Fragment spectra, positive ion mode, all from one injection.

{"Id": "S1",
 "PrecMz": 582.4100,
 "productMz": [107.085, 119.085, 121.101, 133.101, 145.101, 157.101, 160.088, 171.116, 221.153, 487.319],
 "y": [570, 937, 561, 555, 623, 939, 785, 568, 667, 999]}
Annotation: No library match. No formula scored well. Fragments with one fitting formula: 171.116 C13H15+, 157.101 C12H13+, 119.085 C9H11+, 107.085 C8H11+. tR 11.7 min.

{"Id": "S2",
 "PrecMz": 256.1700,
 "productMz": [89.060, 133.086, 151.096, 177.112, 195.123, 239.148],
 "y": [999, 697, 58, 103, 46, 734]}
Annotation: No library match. No formula scored well. tR 11.7 min.

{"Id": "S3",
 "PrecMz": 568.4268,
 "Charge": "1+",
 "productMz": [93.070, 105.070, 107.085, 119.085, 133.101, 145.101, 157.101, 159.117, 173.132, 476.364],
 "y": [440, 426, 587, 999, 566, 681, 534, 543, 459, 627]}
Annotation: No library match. Ranked ion formulas (unconfirmed): C36H59NO2P+ (100% of fragment height). Fragments with one fitting formula: 173.132 C13H17+, 157.101 C12H13+, 119.085 C9H11+, 107.085 C8H11+, 105.070 C8H9+, 93.070 C7H9+. tR 11.9 min.

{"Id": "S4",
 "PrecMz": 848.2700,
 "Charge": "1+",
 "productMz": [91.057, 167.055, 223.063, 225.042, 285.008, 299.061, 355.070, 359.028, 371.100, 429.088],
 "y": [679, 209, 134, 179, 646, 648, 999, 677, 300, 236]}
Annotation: Reads as siloxane background ion. Estimated probability 0.95. tR 11.9 min.

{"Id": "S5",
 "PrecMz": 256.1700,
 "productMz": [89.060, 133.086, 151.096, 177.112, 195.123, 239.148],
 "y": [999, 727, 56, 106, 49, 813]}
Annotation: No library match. No formula scored well. tR 12.0 min.

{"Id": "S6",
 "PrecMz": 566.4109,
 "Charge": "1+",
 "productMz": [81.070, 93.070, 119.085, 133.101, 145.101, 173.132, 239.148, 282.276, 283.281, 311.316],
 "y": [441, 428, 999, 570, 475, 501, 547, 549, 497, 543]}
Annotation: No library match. No formula scored well. Fragments with one fitting formula: 173.132 C13H17+, 119.085 C9H11+, 93.070 C7H9+, 81.070 C6H9+. tR 12.0 min.

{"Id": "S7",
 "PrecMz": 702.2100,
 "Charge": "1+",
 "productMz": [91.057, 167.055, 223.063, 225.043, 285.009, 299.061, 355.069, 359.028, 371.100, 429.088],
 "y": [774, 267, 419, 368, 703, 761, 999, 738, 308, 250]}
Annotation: Reads as siloxane background ion. Estimated probability 0.95. tR 12.0 min.

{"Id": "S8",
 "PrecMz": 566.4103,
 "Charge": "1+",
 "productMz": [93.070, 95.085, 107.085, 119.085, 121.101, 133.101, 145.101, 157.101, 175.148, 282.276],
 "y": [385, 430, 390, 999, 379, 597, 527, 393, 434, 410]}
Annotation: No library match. Ranked ion formulas (unconfirmed): C38H52N3O+ (86% of fragment height). Fragments with one fitting formula: 157.101 C12H13+, 119.085 C9H11+, 107.085 C8H11+, 95.085 C7H11+, 93.070 C7H9+. tR 12.1 min.
